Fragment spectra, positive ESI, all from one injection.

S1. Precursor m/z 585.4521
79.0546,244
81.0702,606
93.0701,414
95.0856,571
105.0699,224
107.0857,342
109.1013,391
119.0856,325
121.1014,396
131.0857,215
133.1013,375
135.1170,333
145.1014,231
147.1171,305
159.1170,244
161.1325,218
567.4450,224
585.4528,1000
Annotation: Best ion formula, uncertain: C37H61O5+. Eluted at 712 s.
Peak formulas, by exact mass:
79.0546: C6H7+
81.0702: C6H9+
93.0701: C7H9+
95.0856: C7H11+
105.0699: C8H9+
107.0857: C8H11+
109.1013: C8H13+
119.0856: C9H11+
121.1014: C9H13+
131.0857: C10H11+
135.1170: C10H15+
145.1014: C11H13+
147.1171: C11H15+
159.1170: C12H15+
161.1325: C12H17+
585.4528: C37H61O5+ (precursor)

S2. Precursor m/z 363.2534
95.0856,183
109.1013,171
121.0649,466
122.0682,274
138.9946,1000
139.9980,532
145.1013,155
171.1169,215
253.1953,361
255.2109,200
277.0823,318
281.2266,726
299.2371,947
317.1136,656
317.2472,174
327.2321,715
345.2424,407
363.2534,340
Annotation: Likely formula C22H34O4 ([M+H]+, ion C22H35O4+). Eluted at 528 s.
Peak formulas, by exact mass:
95.0856: C7H11+
109.1013: C8H13+
121.0649: C8H9O+
145.1013: C11H13+
171.1169: C13H15+
253.1953: C19H25+
255.2109: C19H27+
281.2266: C21H29+ (loss of CH6O4)
299.2371: C21H31O+ (loss of CH2O2 + H2O)
317.2472: C21H33O2+ (loss of CH2O2)
327.2321: C22H31O2+ (loss of 2 H2O)
345.2424: C22H33O3+ (loss of H2O)
363.2534: C22H35O4+ (precursor)

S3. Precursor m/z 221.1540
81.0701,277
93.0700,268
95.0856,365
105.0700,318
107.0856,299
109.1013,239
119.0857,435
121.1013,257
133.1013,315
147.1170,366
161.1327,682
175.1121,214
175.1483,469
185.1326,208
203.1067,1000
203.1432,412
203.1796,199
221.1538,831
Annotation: The ion is C14H21O2+. Eluted at 520 s.
Peak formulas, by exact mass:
81.0701: C6H9+
93.0700: C7H9+
95.0856: C7H11+
105.0700: C8H9+
107.0856: C8H11+
109.1013: C8H13+
119.0857: C9H11+
121.1013: C9H13+
147.1170: C11H15+ (loss of C3H6O2)
161.1327: C12H17+ (loss of C2H4O2)
175.1121: C12H15O+ (loss of C2H6O)
175.1483: C13H19+ (loss of CH2O2)
185.1326: C14H17+ (loss of 2 H2O)
203.1432: C14H19O+ (loss of H2O)
221.1538: C14H21O2+ (precursor)

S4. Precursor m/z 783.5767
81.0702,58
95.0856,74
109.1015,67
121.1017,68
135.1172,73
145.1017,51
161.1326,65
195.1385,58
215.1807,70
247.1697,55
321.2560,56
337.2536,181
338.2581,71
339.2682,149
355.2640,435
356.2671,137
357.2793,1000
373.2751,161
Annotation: [M+H]+ of C48H78O8; a weak lead is CC(CCC(=O)O)C1CCC2C3C(O)CC4CC(OC(=O)CCC(C)C5CCC6C7C(O)CC8CC(O)CCC8(C)C7CC(O)C56C)CCC4(C)C3CCC12C or something close to it. Eluted at 598 s.
Peak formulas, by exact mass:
81.0702: C6H9+
95.0856: C7H11+
109.1015: C8H13+
121.1017: C9H13+
135.1172: C10H15+
145.1017: C11H13+
161.1326: C12H17+
195.1385: C12H19O2+
247.1697: C16H23O2+
337.2536: C24H33O+
339.2682: C24H35O+
355.2640: C24H35O2+
357.2793: C24H37O2+
373.2751: C24H37O3+
Chance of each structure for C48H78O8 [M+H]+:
CC(CCC(=O)O)C1CCC2C3C(O)CC4CC(OC(=O)CCC(C)C5CCC6C7C(O)CC8CC(O)CCC8(C)C7CC(O)C56C)CCC4(C)C3CCC12C, p=0.38
CC(CCC(=O)OC1CCC2(C)C(C1)CC(O)C1C2CC(O)C2(C)C(C(C)CCC(=O)O)CCC12)C1CCC2C3CCC4CC(O)CCC4(C)C3CC(O)C12C, p=0.10
CC(CCC(=O)OC1CCC2(C)C(C1)CC(O)C1C2CC(O)C2(C)C(C(C)CCC(=O)O)CCC12)C1CCC2C3C(O)CC4CC(O)CCC4(C)C3CCC12C, p=0.07
other, p=0.45

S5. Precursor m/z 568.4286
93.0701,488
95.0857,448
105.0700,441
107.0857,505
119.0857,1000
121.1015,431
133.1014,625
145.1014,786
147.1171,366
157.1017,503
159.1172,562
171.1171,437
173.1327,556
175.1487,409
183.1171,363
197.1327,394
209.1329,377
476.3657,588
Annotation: Small ions: 173.1327 C13H17+, 171.1171 C13H15+, 159.1172 C12H15+, 157.1017 C12H13+, 147.1171 C11H15+, 145.1014 C11H13+, 121.1015 C9H13+, 119.0857 C9H11+, 107.0857 C8H11+, 105.0700 C8H9+, 95.0857 C7H11+, 93.0701 C7H9+. Ranked ion formulas (unconfirmed): C36H59NO2P+, score 0.17. Eluted at 737 s.

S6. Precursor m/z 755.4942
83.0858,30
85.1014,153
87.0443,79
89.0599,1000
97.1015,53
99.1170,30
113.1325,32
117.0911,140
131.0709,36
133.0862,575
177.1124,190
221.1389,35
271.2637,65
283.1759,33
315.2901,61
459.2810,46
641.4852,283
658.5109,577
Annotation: Best ion formula, uncertain: C33H75N2O14S+. Another ion of the same compound would help confirm this. Eluted at 721 s.
Peak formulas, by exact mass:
85.1014: C6H13+
87.0443: C4H7O2+
89.0599: C4H9O2+
97.1015: C7H13+
117.0911: C6H13O2+
177.1124: C8H17O4+
271.2637: C17H35O2+
315.2901: C19H39O3+
459.2810: C20H43O11+

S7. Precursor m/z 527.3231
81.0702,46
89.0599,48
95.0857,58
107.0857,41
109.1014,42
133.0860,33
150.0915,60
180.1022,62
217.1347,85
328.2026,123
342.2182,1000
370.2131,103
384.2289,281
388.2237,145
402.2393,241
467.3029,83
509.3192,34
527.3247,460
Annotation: Small ions: 150.0915 C9H12NO+, 95.0857 C7H11+. Ranked ion formulas (unconfirmed): C29H43N4O5+, score 0.32. Eluted at 488 s.

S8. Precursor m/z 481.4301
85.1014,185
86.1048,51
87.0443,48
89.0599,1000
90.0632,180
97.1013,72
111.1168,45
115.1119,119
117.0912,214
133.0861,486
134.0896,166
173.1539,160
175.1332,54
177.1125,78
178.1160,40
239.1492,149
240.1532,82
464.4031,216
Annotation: Losses from the precursor: NH3 to 464.4031. Small ions: 173.1539 C10H21O2+, 117.0912 C6H13O2+, 115.1119 C7H15O+, 97.1013 C7H13+, 89.0599 C4H9O2+, 85.1014 C6H13+. Eluted at 714 s.

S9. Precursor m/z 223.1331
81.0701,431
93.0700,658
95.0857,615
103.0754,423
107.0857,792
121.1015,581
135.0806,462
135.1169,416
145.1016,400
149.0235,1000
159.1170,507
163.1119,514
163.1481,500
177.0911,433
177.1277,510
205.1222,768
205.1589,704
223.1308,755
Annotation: Losses from the precursor: H2O to 205.1222, CH2O2 to 177.1277, C2H4O2 to 163.1119, CH2O2 + H2O to 159.1170. Small ions: 163.1481 C12H19+, 163.1119 C11H15O+, 159.1170 C12H15+, 145.1016 C11H13+, 135.1169 C10H15+, 135.0806 C9H11O+, 121.1015 C9H13+, 107.0857 C8H11+, 103.0754 C5H11O2+, 95.0857 C7H11+, 93.0700 C7H9+, 81.0701 C6H9+. Eluted at 858 s.

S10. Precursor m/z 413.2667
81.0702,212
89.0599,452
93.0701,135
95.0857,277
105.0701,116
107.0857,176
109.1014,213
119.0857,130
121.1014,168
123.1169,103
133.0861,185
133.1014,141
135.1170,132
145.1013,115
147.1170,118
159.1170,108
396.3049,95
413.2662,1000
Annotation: Best ion formula, uncertain: C24H38NaO4+. Eluted at 576 s.
Peak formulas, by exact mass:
81.0702: C6H9+
93.0701: C7H9+
95.0857: C7H11+
105.0701: C8H9+
107.0857: C8H11+
109.1014: C8H13+
119.0857: C9H11+
121.1014: C9H13+
123.1169: C9H15+
135.1170: C10H15+
145.1013: C11H13+
147.1170: C11H15+
159.1170: C12H15+
413.2662: C24H38NaO4+ (precursor)

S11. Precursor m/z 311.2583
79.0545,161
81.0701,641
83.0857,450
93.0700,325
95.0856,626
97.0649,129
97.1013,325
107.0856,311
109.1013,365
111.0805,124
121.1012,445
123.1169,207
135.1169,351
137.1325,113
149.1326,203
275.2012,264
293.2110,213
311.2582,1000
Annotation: The ion is C19H35O3+. Eluted at 583 s.
Peak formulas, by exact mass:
79.0545: C6H7+
81.0701: C6H9+
83.0857: C6H11+
93.0700: C7H9+
95.0856: C7H11+
97.0649: C6H9O+
97.1013: C7H13+
107.0856: C8H11+
109.1013: C8H13+
111.0805: C7H11O+
121.1012: C9H13+
123.1169: C9H15+
135.1169: C10H15+
137.1325: C10H17+
149.1326: C11H17+
311.2582: C19H35O3+ (precursor)

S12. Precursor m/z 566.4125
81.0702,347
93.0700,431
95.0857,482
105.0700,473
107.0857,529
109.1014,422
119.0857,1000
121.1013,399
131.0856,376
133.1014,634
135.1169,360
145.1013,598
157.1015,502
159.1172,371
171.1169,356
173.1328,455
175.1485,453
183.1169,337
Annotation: Small ions: 173.1328 C13H17+, 171.1169 C13H15+, 159.1172 C12H15+, 157.1015 C12H13+, 145.1013 C11H13+, 135.1169 C10H15+, 131.0856 C10H11+, 121.1013 C9H13+, 119.0857 C9H11+, 109.1014 C8H13+, 107.0857 C8H11+, 105.0700 C8H9+, 95.0857 C7H11+, 93.0700 C7H9+, 81.0702 C6H9+. Ranked ion formulas (unconfirmed): C36H57NO2P+, score 0.11. Eluted at 710 s.

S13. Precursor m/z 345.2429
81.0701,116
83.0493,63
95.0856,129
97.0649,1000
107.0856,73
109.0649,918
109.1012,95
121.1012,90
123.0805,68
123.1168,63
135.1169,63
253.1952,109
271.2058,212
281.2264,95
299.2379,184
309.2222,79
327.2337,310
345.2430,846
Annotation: [M+H]+ of C22H32O3; best candidate, uncertain: 3-oxo-23,24-bisnor-4-cholenoate, CC(C(=O)O)C1CCC2C3CCC4=CC(=O)CCC4(C)C3CCC12C. Class: Steroids and steroid derivatives. Eluted at 591 s.
Peak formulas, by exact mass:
81.0701: C6H9+
83.0493: C5H7O+
95.0856: C7H11+
97.0649: C6H9O+
107.0856: C8H11+
109.0649: C7H9O+
109.1012: C8H13+
121.1012: C9H13+
123.0805: C8H11O+
123.1168: C9H15+
135.1169: C10H15+
253.1952: C19H25+ (loss of C3H8O3)
271.2058: C19H27O+ (loss of C3H6O2)
281.2264: C21H29+ (loss of CH2O2 + H2O)
299.2379: C21H31O+ (loss of CH2O2)
309.2222: C22H29O+ (loss of 2 H2O)
345.2430: C22H33O3+ (precursor)
Chance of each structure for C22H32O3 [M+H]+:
3-oxo-23,24-bisnor-4-cholenoate, CC(C(=O)O)C1CCC2C3CCC4=CC(=O)CCC4(C)C3CCC12C, p=0.55
CC(O)(C=O)C1CCC2C3CCC4=CC(=O)CCC4(C)C3CCC21C, p=0.06
Testosterone propionate, CCC(=O)OC1CCC2C3CC=C4CC(=O)CCC4(C)C3CCC12C, p=0.04
other, p=0.35

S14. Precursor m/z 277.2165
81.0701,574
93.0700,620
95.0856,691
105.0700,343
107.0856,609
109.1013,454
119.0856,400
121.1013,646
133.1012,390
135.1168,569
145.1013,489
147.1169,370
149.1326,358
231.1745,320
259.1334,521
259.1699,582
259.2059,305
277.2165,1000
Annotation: The ion is C18H29O2+. A better scan would help confirm this. Eluted at 530 s.
Peak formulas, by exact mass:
81.0701: C6H9+
93.0700: C7H9+
95.0856: C7H11+
105.0700: C8H9+
107.0856: C8H11+
109.1013: C8H13+
119.0856: C9H11+
121.1013: C9H13+
135.1168: C10H15+
145.1013: C11H13+
147.1169: C11H15+
149.1326: C11H17+
231.1745: C16H23O+ (loss of C2H6O)
259.2059: C18H27O+ (loss of H2O)
277.2165: C18H29O2+ (precursor)

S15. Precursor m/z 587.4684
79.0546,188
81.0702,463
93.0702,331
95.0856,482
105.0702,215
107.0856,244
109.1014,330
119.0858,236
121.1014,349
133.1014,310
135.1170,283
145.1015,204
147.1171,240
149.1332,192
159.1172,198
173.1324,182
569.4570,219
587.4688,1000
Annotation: Best ion formula, uncertain: C37H63O5+. Eluted at 736 s.
Peak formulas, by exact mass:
79.0546: C6H7+
81.0702: C6H9+
93.0702: C7H9+
95.0856: C7H11+
105.0702: C8H9+
107.0856: C8H11+
109.1014: C8H13+
119.0858: C9H11+
121.1014: C9H13+
135.1170: C10H15+
145.1015: C11H13+
147.1171: C11H15+
149.1332: C11H17+
159.1172: C12H15+
173.1324: C13H17+
569.4570: C37H61O4+ (loss of H2O)
587.4688: C37H63O5+ (precursor)

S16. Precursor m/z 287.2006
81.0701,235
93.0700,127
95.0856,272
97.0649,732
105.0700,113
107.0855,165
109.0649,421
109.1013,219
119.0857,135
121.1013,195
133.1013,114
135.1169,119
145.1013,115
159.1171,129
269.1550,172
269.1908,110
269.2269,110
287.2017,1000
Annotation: Likely formula C19H26O2 ([M+H]+, ion C19H27O2+). Eluted at 548 s.
Peak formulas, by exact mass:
81.0701: C6H9+
93.0700: C7H9+
95.0856: C7H11+
97.0649: C6H9O+
105.0700: C8H9+
107.0855: C8H11+
109.0649: C7H9O+
109.1013: C8H13+
119.0857: C9H11+
121.1013: C9H13+
135.1169: C10H15+
145.1013: C11H13+
159.1171: C12H15+
269.1908: C19H25O+ (loss of H2O)
287.2017: C19H27O2+ (precursor)
Chance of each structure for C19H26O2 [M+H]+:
CC12CCC3C(CCC4=CC(=O)CCC43C)C1=CCC2O, p=0.29
CC1CC2=CC(=O)CCC2C2CCC3(C)C(=O)CCC3C12, p=0.06
CCC12CCC3C4CCC(=O)C=C4CCC3C1CCC2=O, p=0.03
other, p=0.62

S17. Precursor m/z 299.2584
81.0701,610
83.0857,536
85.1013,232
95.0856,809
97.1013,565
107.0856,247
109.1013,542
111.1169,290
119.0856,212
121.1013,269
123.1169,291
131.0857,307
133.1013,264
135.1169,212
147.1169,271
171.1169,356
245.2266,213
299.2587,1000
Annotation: Likely formula C18H34O3 ([M+H]+, ion C18H35O3+). Eluted at 566 s.
Peak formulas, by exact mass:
81.0701: C6H9+
83.0857: C6H11+
85.1013: C6H13+
95.0856: C7H11+
97.1013: C7H13+
107.0856: C8H11+
109.1013: C8H13+
111.1169: C8H15+
119.0856: C9H11+
121.1013: C9H13+
123.1169: C9H15+
131.0857: C10H11+
135.1169: C10H15+
147.1169: C11H15+
245.2266: C18H29+ (loss of 3 H2O)
299.2587: C18H35O3+ (precursor)
Chance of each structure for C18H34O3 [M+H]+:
FA 18:1+1O, CCCCCCCCC1OC1CCCCCCCC(=O)O, p=0.15
10-Oxooctadecanoic acid, CCCCCCCCC(=O)CCCCCCCCC(=O)O, p=0.05
12-Oxooctadecanoic acid, CCCCCCC(=O)CCCCCCCCCCC(=O)O, p=0.04
other, p=0.76

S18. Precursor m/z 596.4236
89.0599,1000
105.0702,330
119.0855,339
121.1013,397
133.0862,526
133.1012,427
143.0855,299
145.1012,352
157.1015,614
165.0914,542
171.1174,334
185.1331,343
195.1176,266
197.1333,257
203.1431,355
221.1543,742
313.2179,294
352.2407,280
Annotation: Small ions: 171.1174 C13H15+, 165.0914 C10H13O2+, 157.1015 C12H13+, 145.1012 C11H13+, 143.0855 C11H11+, 121.1013 C9H13+, 119.0855 C9H11+, 105.0702 C8H9+, 89.0599 C4H9O2+. Eluted at 760 s.

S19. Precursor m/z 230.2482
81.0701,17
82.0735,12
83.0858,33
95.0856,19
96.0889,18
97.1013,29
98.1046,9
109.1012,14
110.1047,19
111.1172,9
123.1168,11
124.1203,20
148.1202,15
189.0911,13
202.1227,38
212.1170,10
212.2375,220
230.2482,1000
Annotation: Likely formula C14H31NO ([M+H]+, ion C14H32NO+). A better scan would help confirm this. Eluted at 538 s.
Peak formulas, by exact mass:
81.0701: C6H9+
83.0858: C6H11+
95.0856: C7H11+
97.1013: C7H13+
109.1012: C8H13+
111.1172: C8H15+
123.1168: C9H15+
212.2375: C14H30N+ (loss of H2O)
230.2482: C14H32NO+ (precursor)

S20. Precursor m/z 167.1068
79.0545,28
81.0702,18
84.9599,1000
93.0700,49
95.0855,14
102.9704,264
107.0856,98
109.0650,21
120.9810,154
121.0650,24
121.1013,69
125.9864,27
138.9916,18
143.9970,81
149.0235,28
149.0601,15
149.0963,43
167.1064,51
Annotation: Likely formula C10H14O2 ([M+H]+, ion C10H15O2+). Some main peaks are unassigned, so the spectrum may be mixed. Eluted at 850 s.

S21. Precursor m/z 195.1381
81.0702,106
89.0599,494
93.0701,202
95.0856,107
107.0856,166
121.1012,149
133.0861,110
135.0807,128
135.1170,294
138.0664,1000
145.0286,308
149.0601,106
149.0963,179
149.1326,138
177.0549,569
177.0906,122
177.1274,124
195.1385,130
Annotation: Likely formula C12H18O2 ([M+H]+, ion C12H19O2+). Eluted at 839 s.

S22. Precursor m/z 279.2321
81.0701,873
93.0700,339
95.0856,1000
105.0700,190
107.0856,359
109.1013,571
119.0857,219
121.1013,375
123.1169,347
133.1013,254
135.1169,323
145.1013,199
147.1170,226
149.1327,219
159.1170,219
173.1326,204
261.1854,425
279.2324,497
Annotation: Likely the lipid FA 18:3 (C18H30O2, [M+H]+). Eluted at 558 s.
Peak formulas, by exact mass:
81.0701: C6H9+
93.0700: C7H9+
95.0856: C7H11+
105.0700: C8H9+
107.0856: C8H11+
109.1013: C8H13+
119.0857: C9H11+
121.1013: C9H13+
123.1169: C9H15+
135.1169: C10H15+
145.1013: C11H13+
147.1170: C11H15+
149.1327: C11H17+
279.2324: C18H31O2+ (precursor)

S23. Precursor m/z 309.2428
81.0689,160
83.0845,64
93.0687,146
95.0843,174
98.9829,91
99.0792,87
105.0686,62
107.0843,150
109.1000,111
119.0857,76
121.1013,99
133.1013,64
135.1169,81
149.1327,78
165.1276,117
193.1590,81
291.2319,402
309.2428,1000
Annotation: Likely formula C19H32O3 ([M+H]+, ion C19H33O3+). Eluted at 614 s.
Peak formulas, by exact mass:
119.0857: C9H11+
121.1013: C9H13+
135.1169: C10H15+
149.1327: C11H17+
165.1276: C11H17O+
193.1590: C13H21O+
291.2319: C19H31O2+ (loss of H2O)
309.2428: C19H33O3+ (precursor)
Chance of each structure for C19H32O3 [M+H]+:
CCCCCc1cc(C)c(CCCCCCCCC(=O)O)o1, p=0.30
8-(3,4-dimethyl-5-pentylfuran-2-yl)octanoic acid, CCCCCc1oc(CCCCCCCC(=O)O)c(C)c1C, p=0.03
other, p=0.67

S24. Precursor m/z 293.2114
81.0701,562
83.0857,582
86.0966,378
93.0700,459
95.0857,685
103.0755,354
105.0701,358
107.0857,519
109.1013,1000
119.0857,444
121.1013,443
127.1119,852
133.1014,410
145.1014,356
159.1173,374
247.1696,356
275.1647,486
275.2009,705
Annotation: Losses from the precursor: H2O to 275.2009, C2H6O to 247.1696. Small ions: 159.1173 C12H15+, 145.1014 C11H13+, 127.1119 C8H15O+, 121.1013 C9H13+, 119.0857 C9H11+, 109.1013 C8H13+, 107.0857 C8H11+, 105.0701 C8H9+, 103.0755 C5H11O2+, 95.0857 C7H11+, 93.0700 C7H9+, 86.0966 C5H12N+, 83.0857 C6H11+, 81.0701 C6H9+. Eluted at 476 s.

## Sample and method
Source given for the study: environmental samples
Acquired on: Q Exactive
Study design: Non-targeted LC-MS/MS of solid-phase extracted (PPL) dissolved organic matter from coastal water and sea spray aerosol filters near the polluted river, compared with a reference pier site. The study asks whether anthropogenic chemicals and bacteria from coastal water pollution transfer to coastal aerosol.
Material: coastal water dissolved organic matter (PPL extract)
Project: IB Spray-Bio-DOM 2019 - Non-targted Metabolomics from Seaspray-Aerosol and River and Ocean DOM
